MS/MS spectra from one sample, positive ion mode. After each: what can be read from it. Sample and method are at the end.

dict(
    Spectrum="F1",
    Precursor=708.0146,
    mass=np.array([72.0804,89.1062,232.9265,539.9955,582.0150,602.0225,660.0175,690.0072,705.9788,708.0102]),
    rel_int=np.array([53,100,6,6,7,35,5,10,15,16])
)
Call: Small ions: 89.1062 C4H13N2+, 72.0804 C4H10N+. No formula scored well. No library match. Elutes at 0.2 min.

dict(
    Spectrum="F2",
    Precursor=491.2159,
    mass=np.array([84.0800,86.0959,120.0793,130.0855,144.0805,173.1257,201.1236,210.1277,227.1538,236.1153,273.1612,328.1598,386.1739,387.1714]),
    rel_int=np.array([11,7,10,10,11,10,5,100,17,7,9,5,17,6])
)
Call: Small ions: 144.0805 C10H10N+, 130.0855 C6H12NO2+, 120.0793 C8H10N+, 86.0959 C5H12N+, 84.0800 C5H10N+. No formula scored well. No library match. Elutes at 3.2 min.

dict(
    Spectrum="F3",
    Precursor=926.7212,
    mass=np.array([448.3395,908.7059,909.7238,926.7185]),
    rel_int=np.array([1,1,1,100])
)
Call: Ion formula probably C60H96NO6+. Confidence 0.64. Elutes at 5.5 min.
Peaks:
- 926.7185 precursor
- 908.7059 C60H94NO5+ (loss of H2O)
- 448.3395 C27H46NO4+

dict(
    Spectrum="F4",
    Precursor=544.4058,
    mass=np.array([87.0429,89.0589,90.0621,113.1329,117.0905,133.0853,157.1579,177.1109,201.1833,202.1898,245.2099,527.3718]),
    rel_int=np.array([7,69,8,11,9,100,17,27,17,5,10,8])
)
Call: [M+NH4]+ of C26H54O10; best candidate, uncertain: CCCCCCCCOCCOCCOCCOCCOCCOCCOCCOCCOCCO. Likely class: Organooxygen compounds. Confidence 0.64. Elutes at 5.9 min.
Ranked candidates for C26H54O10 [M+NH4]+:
- CCCCCCCCOCCOCCOCCOCCOCCOCCOCCOCCOCCO 0.64
- CCCCC(CC)COCCOCCOCCOCCOCCOCCOCCOCCOCCO 0.04
- other 0.32
Peaks:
- 245.2099 C14H29O3+
- 201.1833 C12H25O2+
- 177.1109 C8H17O4+
- 157.1579 C10H21O+
- 133.0853 C6H13O3+
- 117.0905 C6H13O2+
- 89.0589 C4H9O2+
- 87.0429 C4H7O2+

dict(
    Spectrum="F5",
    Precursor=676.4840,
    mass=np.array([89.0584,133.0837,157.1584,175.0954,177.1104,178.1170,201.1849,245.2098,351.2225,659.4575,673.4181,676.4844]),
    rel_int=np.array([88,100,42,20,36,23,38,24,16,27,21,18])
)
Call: Ion formula probably C32H70NO13+. Likely class: Organooxygen compounds. Confidence 0.72. Elutes at 5.9 min.
Ranked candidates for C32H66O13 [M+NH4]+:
- CCCCCCCCOCCOCCOCCOCCOCCOCCOCCOCCOCCOCCOCCOCCO 0.14
- other 0.86
Peaks:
- 676.4844 precursor
- 245.2098 C14H29O3+
- 177.1104 C8H17O4+
- 175.0954 C8H15O4+
- 157.1584 C10H21O+
- 89.0584 C4H9O2+

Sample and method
Species: Mus musculus
MS platform: maXis
Latitude and longitude as deposited: 34.15 N, 118.14 W
Treatment: control (no stimulation)
Genotype: ChAT-Cre
Time: post-injection day 9
Material: fecal pellet
Extract: 50% methanol
Method: C18 UHPLC maXis positive
Project: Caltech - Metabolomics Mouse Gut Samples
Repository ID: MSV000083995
